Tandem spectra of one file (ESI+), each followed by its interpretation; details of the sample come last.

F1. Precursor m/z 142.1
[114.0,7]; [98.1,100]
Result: Tentative composition C6H12N3O+. A better scan would help confirm this. It comes off at 14.3 min. Energy setting: 35.

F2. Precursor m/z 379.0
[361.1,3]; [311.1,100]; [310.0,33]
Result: Reads as inorganic or metal-containing ion. A better scan would help confirm this. Confidence 0.78. It comes off at 14.4 min. Energy setting: 35.

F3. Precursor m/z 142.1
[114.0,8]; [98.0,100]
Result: Tentative composition C6H12N3O+. A better scan would help confirm this. It comes off at 14.4 min. Energy setting: 35.

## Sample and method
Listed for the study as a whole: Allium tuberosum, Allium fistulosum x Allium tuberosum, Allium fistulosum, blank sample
Instrument: LTQ-FT (Thermo Fisher Scientific)
Run details: tissue: leaf; organism: Allium fistulosum x Allium tuberosum; cultivar: Nakamidori
Project: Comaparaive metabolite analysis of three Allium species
